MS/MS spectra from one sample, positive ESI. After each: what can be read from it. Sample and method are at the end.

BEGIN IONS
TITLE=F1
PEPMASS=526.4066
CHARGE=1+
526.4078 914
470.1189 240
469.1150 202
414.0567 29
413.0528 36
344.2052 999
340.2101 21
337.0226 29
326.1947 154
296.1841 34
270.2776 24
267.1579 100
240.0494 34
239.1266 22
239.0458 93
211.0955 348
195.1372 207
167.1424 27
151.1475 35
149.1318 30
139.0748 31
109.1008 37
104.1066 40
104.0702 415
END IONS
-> Tentative formulas, best first: C30H56NO6+ (score 0.32, explains 73%). Low-mass fragments fit 104.0702 C4H10NO2+. RT = 1192 s

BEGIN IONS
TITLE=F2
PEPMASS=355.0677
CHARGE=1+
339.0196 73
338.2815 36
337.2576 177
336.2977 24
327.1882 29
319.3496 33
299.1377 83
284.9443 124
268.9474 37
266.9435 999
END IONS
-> Reads as siloxane background ion. A better scan would help confirm this. RT = 1197 s

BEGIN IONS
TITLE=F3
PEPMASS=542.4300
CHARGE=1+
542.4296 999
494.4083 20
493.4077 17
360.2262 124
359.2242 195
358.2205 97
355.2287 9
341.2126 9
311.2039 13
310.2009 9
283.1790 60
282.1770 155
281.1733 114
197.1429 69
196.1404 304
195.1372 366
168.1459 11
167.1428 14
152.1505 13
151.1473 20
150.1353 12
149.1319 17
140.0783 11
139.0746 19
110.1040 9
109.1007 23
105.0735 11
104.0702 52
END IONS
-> Low-mass fragments fit 151.1473 C11H19+, 109.1007 C8H13+, 104.0702 C4H10NO2+. RT = 1197 s

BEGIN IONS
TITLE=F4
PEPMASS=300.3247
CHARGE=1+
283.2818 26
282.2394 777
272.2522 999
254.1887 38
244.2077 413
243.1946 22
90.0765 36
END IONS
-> The ion is C19H42NO+. A better scan would help confirm this. RT = 1201 s

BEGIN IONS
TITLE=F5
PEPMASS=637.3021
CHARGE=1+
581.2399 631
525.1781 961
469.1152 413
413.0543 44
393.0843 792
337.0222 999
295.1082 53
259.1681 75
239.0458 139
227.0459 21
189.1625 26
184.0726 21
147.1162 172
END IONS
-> Likely formula C33H50O8P2 ([M+H]+, ion C33H51O8P2+). RT = 1204 s.
Candidates for C33H50O8P2 [M+H]+, with the chance of each: CC(C)(C)c1ccc(OP2(=O)OCC3(CO2)COP(=O)(Oc2ccc(C(C)(C)C)cc2C(C)(C)C)OC3)c(C(C)(C)C)c1, p=58% | something else, p=42%
Annotated peaks: 147.1162 = C11H15+ | 239.0458 = C11H12O4P+ | 259.1681 = C17H23O2+ | 295.1082 = C15H20O4P+ | 337.0222 = C11H15O8P2+ | 393.0843 = C15H23O8P2+ | 413.0543 = C17H19O8P2+ | 469.1152 = C21H27O8P2+ (C12H24 lost) | 525.1781 = C25H35O8P2+ (C8H16 lost) | 581.2399 = C29H43O8P2+ (C4H8 lost)

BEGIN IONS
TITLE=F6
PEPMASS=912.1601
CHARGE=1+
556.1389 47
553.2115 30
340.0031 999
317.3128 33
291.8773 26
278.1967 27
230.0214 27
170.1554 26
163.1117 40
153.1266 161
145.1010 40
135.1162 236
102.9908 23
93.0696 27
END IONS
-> Tentatively 3-Hydroxy-3-methylglutaryl-CoA, CC(O)(CC(=O)O)CC(=O)SCCNC(=O)CCNC(=O)C(O)C(C)(C)COP(=O)(O)OP(=O)(O)OCC1OC(n2cnc3c(N)ncnc32)C(O)C1OP(=O)(O)O or a related isomer (C27H44N7O20P3S, [M+H]+). RT = 1207 s.
Candidates for C27H44N7O20P3S [M+H]+, with the chance of each: 3-Hydroxy-3-methylglutaryl-CoA, CC(O)(CC(=O)O)CC(=O)SCCNC(=O)CCNC(=O)C(O)C(C)(C)COP(=O)(O)OP(=O)(O)OCC1OC(n2cnc3c(N)ncnc32)C(O)C1OP(=O)(O)O, p=38% | something else, p=62%
Annotated peaks: 135.1162 = C10H15+ | 163.1117 = C11H15O+

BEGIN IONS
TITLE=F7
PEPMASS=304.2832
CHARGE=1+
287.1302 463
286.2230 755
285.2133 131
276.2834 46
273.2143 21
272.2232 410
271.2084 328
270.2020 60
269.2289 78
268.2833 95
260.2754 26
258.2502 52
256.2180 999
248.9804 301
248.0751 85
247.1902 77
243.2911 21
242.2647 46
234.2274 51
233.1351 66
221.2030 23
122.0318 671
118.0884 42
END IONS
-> The ion is C17H38NO3+. A better scan would help confirm this. Some main peaks are unassigned, so the spectrum may be mixed. RT = 1210 s

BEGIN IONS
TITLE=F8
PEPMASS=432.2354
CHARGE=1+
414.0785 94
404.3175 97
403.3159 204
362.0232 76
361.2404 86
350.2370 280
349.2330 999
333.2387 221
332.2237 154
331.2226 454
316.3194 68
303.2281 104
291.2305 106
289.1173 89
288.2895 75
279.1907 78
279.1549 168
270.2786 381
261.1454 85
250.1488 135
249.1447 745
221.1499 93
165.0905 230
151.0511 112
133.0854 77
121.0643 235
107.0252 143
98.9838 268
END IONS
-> Low-mass fragments fit 133.0854 C6H13O3+, 121.0643 C8H9O+. RT = 1212 s

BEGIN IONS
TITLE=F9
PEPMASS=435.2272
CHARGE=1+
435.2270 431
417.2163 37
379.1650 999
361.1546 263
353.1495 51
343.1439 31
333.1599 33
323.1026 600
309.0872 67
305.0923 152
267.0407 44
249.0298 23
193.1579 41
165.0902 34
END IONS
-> Tentative formulas, best first: C24H36O5P+ (score 0.48, explains 97%). Precursor loses C4H8 to 379.1650. RT = 1214 s

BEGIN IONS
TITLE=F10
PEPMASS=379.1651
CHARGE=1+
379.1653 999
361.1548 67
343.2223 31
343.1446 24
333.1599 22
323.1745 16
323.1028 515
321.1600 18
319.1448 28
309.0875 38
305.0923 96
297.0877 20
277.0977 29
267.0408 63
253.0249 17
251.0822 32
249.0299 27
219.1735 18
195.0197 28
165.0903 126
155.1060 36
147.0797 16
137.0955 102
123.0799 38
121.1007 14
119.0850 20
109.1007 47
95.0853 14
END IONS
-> Tentative formulas, best first: C21H28ClO4+ (score 0.36, explains 96%); C25H24NaO2+ (score 0.20, explains 96%). Precursor loses H2O to 361.1548, C4H8 to 323.1028. Low-mass fragments fit 155.1060 C9H15O2+, 137.0955 C9H13O+, 123.0799 C8H11O+, 109.1007 C8H13+. RT = 1218 s

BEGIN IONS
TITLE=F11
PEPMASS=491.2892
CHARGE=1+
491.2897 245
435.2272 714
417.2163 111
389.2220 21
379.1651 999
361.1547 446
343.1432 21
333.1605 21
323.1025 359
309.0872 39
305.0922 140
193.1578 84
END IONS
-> Likely formula C28H43O5P ([M+H]+, ion C28H44O5P+). RT = 1221 s.
Annotated peaks: 193.1578 = C13H21O+ | 305.0922 = C16H18O4P+ (C12H26O lost) | 323.1025 = C16H20O5P+ (C12H24 lost) | 361.1547 = C20H26O4P+ (C8H18O lost) | 379.1651 = C20H28O5P+ (C8H16 lost) | 417.2163 = C24H34O4P+ (C4H10O lost) | 435.2272 = C24H36O5P+ (C4H8 lost) | 491.2897 = C28H44O5P+ precursor

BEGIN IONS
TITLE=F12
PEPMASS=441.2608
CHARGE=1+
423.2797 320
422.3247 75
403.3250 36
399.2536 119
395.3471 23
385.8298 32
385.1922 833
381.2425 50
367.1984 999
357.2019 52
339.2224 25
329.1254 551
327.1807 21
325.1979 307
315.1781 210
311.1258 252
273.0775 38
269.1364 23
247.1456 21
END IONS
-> The ion is C27H37O5+. A better scan would help confirm this. Some main peaks are unassigned, so the spectrum may be mixed. RT = 1223 s

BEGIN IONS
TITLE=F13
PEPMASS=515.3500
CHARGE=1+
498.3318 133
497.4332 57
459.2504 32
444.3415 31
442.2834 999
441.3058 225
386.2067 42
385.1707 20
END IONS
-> Tentative formulas, best first: C35H47O3+ (score 0.11, explains 31%). RT = 1226 s

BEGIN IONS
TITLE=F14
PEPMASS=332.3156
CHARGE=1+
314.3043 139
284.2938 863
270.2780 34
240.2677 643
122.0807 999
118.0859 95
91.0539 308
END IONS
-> Tentative formulas, best first: C19H42NO3+ (score 0.76, explains 100%). The first would be C19H41NO3 as [M+H]+. Assuming C19H42NO3+: assigned ions: 314.3043 C19H40NO2+, 284.2938 C18H38NO+, 240.2677 C16H34N+, 122.0807 C4H12NO3+, 118.0859 C5H12NO2+, 91.0539 C7H7+. Precursor loses H2O to 314.3043. RT = 1230 s

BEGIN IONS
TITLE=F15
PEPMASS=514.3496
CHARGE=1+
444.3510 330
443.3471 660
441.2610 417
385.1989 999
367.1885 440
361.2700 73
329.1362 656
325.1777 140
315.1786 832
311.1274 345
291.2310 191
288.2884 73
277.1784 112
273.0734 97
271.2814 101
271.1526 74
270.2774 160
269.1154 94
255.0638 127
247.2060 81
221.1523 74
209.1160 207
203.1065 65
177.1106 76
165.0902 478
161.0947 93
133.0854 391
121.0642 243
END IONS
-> Likely formula C31H44O5 ([M+NH4]+, ion C31H48NO5+). RT = 1236 s.
Annotated peaks: 121.0642 = C8H9O+ | 161.0947 = C11H13O+ | 165.0902 = C10H13O2+ | 203.1065 = C13H15O2+ | 209.1160 = C12H17O3+ | 221.1523 = C14H21O2+ | 255.0638 = C15H11O4+ | 269.1154 = C17H17O3+ | 270.2774 = C17H36NO+ | 271.1526 = C14H23O5+ | 273.0734 = C15H13O5+ | 277.1784 = C17H25O3+ | 288.2884 = C17H38NO2+ | 291.2310 = C19H31O2+ | 325.1777 = C21H25O3+ (C10H23NO2 lost) | 329.1362 = C19H21O5+ (C12H27N lost) | 385.1989 = C23H29O5+ (C8H19N lost) | 441.2610 = C27H37O5+ (C4H11N lost)

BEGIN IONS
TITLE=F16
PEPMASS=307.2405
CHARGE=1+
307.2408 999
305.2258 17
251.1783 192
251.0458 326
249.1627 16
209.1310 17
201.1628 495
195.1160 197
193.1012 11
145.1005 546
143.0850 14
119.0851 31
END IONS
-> Precursor loses C4H8 to 251.1783. Low-mass fragments fit 145.1005 C11H13+, 119.0851 C9H11+. RT = 1237 s

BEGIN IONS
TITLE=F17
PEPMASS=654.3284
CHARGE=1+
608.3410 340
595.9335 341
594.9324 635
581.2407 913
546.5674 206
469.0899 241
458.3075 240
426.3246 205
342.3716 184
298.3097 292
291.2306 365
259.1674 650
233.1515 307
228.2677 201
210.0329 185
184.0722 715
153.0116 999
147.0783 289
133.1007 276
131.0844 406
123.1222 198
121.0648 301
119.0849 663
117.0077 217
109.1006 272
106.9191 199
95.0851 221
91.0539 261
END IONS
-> Low-mass fragments fit 133.1007 C10H13+, 131.0844 C10H11+, 121.0648 C8H9O+, 119.0849 C9H11+, 109.1006 C8H13+, 95.0851 C7H11+, 91.0539 C7H7+. Often a marker: 91.0539 (benzyl or tropylium); isomers are possible. RT = 1238 s

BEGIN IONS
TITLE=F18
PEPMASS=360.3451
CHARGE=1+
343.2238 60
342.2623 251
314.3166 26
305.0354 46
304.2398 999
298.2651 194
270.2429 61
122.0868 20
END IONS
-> Tentative composition C21H46NO3+. Some main peaks are unassigned, so the spectrum may be mixed. RT = 1240 s

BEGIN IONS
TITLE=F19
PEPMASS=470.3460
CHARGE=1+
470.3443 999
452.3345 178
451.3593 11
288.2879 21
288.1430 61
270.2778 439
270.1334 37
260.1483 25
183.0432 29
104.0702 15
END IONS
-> Tentative composition C26H48NO6+. A better scan would help confirm this. RT = 1247 s.
Annotated peaks: 183.0432 = C12H7O2+ | 260.1483 = C12H22NO5+ | 270.1334 = C13H20NO5+ | 270.2778 = C17H36NO+ | 288.1430 = C13H22NO6+ (C13H26 lost) | 288.2879 = C17H38NO2+ (C9H10O4 lost) | 452.3345 = C26H46NO5+ (H2O lost) | 470.3443 = C26H48NO6+ precursor

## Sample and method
Species: Homo sapiens
Mass spectrometer: LTQ Orbitrap Velos
Preparation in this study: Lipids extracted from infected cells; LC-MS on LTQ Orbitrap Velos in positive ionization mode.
Dose: MOI 5
Material: cells
Time: 0 h post-infection
Strain: 2B4
Treatment: icSARS-CoV infection
Method: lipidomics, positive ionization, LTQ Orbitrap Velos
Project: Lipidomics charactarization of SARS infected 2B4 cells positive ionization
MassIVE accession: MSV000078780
